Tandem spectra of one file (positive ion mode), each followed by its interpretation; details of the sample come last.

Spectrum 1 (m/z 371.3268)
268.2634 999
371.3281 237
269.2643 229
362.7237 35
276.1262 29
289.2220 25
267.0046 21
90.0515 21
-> Best ion formula, uncertain: C21H43N2O3+. This ion alone may not settle the call. Confidence 0.60. RT = 314 s.
Peak assignments: 371.3281 precursor | 268.2634 C17H34NO+ (loss of C4H9NO2)

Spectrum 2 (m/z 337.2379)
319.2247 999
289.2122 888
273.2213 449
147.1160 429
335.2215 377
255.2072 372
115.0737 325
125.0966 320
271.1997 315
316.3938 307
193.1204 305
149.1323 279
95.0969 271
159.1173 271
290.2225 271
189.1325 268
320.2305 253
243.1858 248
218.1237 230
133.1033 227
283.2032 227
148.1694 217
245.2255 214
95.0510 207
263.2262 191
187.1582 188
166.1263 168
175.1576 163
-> Losses from the precursor: H2O to 319.2247, CH2O2 + H2O to 273.2213. RT = 314 s

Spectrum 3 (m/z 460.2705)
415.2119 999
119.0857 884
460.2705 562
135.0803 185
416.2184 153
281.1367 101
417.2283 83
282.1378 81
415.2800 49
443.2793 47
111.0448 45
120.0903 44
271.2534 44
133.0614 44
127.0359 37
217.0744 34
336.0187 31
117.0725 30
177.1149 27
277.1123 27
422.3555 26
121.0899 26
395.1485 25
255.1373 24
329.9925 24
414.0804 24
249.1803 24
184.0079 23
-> Best ion formula, uncertain: C26H38NO6+. Confidence 0.59. RT = 313 s.
Peak assignments: 460.2705 precursor | 417.2283 C24H33O6+ (loss of C2H5N) | 415.2119 C24H31O6+ (loss of C2H7N) | 281.1367 C15H21O5+ (loss of C11H17NO) | 135.0803 C9H11O+ | 119.0857 C9H11+ | 111.0448 C6H7O2+

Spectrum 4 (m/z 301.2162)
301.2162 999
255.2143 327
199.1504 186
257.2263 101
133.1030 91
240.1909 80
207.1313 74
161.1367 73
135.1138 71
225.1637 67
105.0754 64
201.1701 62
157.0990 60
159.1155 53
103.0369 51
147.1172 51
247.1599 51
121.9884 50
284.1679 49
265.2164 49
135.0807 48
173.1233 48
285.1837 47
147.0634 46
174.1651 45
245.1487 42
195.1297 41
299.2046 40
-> The ion is C20H29O2+. This scan alone may not settle the call. RT = 315 s

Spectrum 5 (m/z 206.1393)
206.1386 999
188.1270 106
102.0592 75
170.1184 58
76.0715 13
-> Likely Dexpanthenol, CC(C)(CO)C(O)C(=O)NCCCO or a close isomer (C9H19NO4, [M+H]+). Confidence 0.75. RT = 319 s.
Structure candidates for C9H19NO4 [M+H]+, most likely first: 38% Dexpanthenol, CC(C)(CO)C(O)C(=O)NCCCO | 4% CC(O)CNC(=O)C(O)C(C)(C)CO (in silico) | 58% something else
Peak assignments: 206.1386 precursor | 188.1270 C9H18NO3+ (loss of H2O) | 170.1184 C9H16NO2+ (loss of 2 H2O)

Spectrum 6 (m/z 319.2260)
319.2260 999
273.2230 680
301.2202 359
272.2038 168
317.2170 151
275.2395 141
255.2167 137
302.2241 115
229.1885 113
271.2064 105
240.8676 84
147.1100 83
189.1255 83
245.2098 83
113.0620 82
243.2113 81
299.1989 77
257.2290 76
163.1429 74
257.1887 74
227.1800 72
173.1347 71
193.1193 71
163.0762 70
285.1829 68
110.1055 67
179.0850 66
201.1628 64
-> The ion is C20H31O3+. RT = 324 s

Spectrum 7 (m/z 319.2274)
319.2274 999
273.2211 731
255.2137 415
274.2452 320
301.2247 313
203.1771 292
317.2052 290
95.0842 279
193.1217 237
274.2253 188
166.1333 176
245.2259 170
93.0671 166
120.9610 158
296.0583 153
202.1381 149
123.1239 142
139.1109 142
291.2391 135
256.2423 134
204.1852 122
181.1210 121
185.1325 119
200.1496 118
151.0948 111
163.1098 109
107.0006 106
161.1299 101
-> Likely formula C20H30O3 ([M+H]+, ion C20H31O3+). RT = 320 s

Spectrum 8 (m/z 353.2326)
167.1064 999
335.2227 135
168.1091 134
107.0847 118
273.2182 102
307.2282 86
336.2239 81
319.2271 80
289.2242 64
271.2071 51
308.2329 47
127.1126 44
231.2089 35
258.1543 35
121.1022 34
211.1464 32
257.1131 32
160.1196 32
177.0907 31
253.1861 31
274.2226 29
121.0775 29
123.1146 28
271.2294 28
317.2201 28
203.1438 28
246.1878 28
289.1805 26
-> Likely formula C20H32O5 ([M+H]+, ion C20H33O5+). Confidence 0.70. RT = 318 s.
Peak assignments: 335.2227 C20H31O4+ (loss of H2O) | 307.2282 C19H31O3+ (loss of CH2O2) | 273.2182 C19H29O+ (loss of CH4O4) | 271.2071 C19H27O+ (loss of CH6O4) | 167.1064 C10H15O2+ (loss of C10H18O3) | 127.1126 C8H15O+ | 107.0847 C8H11+

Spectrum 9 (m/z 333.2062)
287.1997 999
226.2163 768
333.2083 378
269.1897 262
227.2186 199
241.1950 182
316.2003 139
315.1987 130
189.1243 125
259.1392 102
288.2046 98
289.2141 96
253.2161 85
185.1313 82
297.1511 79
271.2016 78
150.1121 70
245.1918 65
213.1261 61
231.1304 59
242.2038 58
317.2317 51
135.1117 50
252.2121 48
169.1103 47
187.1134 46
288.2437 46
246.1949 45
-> Likely formula C20H28O4 ([M+H]+, ion C20H29O4+). Confidence 0.82. RT = 322 s.
Peak assignments: 333.2083 precursor | 315.1987 C20H27O3+ (loss of H2O) | 289.2141 C19H29O2+ (loss of CO2) | 287.1997 C19H27O2+ (loss of CH2O2) | 269.1897 C19H25O+ (loss of CH2O2 + H2O) | 245.1918 C17H25O+ (loss of C3H4O3) | 241.1950 C18H25+ (loss of C2H4O4) | 213.1261 C15H17O+ (loss of C5H12O3) | 187.1134 C13H15O+ (loss of C7H14O3) | 185.1313 C14H17+ (loss of C6H12O4)

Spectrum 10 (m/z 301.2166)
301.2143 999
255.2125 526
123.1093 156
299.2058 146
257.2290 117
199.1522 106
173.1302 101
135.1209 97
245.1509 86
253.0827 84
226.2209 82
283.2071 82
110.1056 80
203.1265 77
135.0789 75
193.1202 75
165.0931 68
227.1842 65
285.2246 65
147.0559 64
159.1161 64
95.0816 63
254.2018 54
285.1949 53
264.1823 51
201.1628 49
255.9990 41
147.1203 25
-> Likely formula C20H28O2 ([M+H]+, ion C20H29O2+). RT = 316 s

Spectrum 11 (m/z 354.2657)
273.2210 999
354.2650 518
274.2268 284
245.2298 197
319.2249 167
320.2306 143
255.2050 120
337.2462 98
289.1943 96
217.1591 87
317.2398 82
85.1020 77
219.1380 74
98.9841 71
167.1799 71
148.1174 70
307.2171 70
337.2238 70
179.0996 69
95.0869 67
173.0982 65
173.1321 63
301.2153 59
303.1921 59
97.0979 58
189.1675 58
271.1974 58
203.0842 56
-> Best ion formula, uncertain: C20H36NO4+. This scan alone may not settle the call. Confidence 0.79. RT = 321 s.
Peak assignments: 354.2650 precursor | 319.2249 C20H31O3+ (loss of H2O + NH3) | 301.2153 C20H29O2+ (loss of 2 H2O + NH3) | 273.2210 C19H29O+ (loss of CH7NO3) | 173.1321 C13H17+ (loss of C7H19NO4) | 167.1799 C12H23+ (loss of C8H13NO4) | 95.0869 C7H11+ | 85.1020 C6H13+

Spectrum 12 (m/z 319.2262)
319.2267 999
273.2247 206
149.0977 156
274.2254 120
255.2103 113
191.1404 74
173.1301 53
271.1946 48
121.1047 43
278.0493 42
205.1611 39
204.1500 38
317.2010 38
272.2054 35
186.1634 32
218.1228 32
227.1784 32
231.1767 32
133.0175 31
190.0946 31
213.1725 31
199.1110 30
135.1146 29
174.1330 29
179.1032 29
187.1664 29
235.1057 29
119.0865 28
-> Best ion formula, uncertain: C20H31O3+. RT = 316 s

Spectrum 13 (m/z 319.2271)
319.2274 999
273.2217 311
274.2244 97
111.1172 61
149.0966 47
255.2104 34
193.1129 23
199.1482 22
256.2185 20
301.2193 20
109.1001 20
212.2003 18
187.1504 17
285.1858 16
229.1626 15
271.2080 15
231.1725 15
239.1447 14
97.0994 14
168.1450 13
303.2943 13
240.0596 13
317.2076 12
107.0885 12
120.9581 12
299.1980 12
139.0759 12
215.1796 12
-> Likely formula C20H30O3 ([M+H]+, ion C20H31O3+). Confidence 0.81. RT = 316 s.
Structure candidates for C20H30O3 [M+H]+, most likely first: 13% Isosteviol, CC12CCC3C(CCC4C(C)(C(=O)O)CCCC34C)(CC1=O)C2 | 3% CC1=CC23CCC4C(C)(C(=O)O)CCCC4(C)C2CC1C(O)C3 | 84% something else
Peak assignments: 319.2274 precursor | 301.2193 C20H29O2+ (loss of H2O) | 285.1858 C19H25O2+ (loss of CH6O) | 273.2217 C19H29O+ (loss of CH2O2) | 271.2080 C19H27O+ (loss of CH4O2) | 255.2104 C19H27+ (loss of CH2O2 + H2O) | 239.1447 C17H19O+ (loss of C3H12O2) | 231.1725 C16H23O+ (loss of C4H8O2) | 199.1482 C15H19+ (loss of C5H12O3) | 149.0966 C10H13O+ (loss of C10H18O2) | 111.1172 C8H15+ | 109.1001 C8H13+ | 97.0994 C7H13+

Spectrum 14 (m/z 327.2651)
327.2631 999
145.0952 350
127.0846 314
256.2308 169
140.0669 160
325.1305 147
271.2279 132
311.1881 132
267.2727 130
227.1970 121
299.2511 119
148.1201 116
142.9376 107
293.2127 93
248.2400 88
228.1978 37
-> Best ion formula, uncertain: C18H35N2O3+. This scan alone may not settle the call. RT = 313 s

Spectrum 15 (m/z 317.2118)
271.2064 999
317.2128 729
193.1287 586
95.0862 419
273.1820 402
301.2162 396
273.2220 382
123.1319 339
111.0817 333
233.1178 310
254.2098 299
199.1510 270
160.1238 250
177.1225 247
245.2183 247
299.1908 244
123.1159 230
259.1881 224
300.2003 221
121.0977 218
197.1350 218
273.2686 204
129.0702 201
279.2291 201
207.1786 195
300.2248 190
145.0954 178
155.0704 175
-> Best ion formula, uncertain: C20H29O3+. Some main peaks are unassigned, so the spectrum may be mixed. RT = 314 s

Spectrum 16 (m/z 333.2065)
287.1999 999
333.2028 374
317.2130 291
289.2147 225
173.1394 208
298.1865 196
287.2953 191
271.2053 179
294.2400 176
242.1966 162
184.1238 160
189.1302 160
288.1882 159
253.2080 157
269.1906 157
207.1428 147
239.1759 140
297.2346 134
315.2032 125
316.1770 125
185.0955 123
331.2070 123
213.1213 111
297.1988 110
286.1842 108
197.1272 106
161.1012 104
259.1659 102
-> Likely formula C20H28O4 ([M+H]+, ion C20H29O4+). RT = 320 s

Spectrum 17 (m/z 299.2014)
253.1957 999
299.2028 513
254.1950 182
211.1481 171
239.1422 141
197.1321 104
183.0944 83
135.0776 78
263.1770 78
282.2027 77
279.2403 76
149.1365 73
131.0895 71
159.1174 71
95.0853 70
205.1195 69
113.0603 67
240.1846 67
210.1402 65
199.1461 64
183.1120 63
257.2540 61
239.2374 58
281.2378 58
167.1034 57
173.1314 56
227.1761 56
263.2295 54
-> Likely formula C20H26O2 ([M+H]+, ion C20H27O2+). Confidence 0.71. RT = 322 s.
Structure candidates, most likely first: 14% CC(C)c1ccc2c(c1)C(O)CC1C(C)(C(=O)O)CCCC21C as [M+H-H2O]+ | 5% CC(C)c1ccc2c(c1)CC1OC(=O)C3(C)CCCC2(C)C13 as [M+H]+ | 81% something else
Peak assignments: 299.2028 precursor | 263.1770 C20H23+ (loss of 2 H2O) | 253.1957 C19H25+ (loss of CH2O2) | 239.1422 C17H19O+ (loss of C3H8O) | 211.1481 C16H19+ (loss of C4H8O2) | 199.1461 C15H19+ (loss of C5H8O2) | 197.1321 C15H17+ (loss of C5H10O2) | 173.1314 C13H17+ (loss of C7H10O2) | 159.1174 C12H15+ (loss of C8H12O2) | 113.0603 C6H9O2+ (loss of C14H18) | 95.0853 C7H11+

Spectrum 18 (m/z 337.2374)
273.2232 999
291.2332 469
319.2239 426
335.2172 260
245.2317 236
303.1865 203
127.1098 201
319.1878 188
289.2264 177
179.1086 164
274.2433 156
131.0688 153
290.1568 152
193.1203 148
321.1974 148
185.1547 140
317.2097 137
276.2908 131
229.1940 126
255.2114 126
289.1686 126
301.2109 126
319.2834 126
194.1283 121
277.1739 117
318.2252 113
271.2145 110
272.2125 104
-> Likely formula C20H32O4 ([M+H]+, ion C20H33O4+). Confidence 0.71. RT = 321 s.
Peak assignments: 319.2239 C20H31O3+ (loss of H2O) | 291.2332 C19H31O2+ (loss of CH2O2) | 273.2232 C19H29O+ (loss of CH2O2 + H2O) | 255.2114 C19H27+ (loss of CH6O4) | 229.1940 C17H25+ (loss of C3H8O4) | 193.1203 C12H17O2+ (loss of C8H16O2) | 185.1547 C11H21O2+ (loss of C9H12O2) | 131.0688 C6H11O3+ | 127.1098 C8H15O+

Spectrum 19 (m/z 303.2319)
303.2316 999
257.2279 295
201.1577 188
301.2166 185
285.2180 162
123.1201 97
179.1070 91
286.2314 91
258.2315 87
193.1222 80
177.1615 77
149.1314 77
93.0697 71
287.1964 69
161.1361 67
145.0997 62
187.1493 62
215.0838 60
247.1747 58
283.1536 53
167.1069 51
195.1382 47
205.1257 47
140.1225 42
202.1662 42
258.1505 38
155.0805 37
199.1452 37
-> The ion is C20H31O2+. RT = 319 s

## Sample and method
Sample origin: Homo sapiens
Mass spectrometer: maXis
Preparation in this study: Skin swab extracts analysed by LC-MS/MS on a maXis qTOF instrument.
Material: skin swab extract
Study: skin swabs
Tags: skin swabs, lesions
Accession: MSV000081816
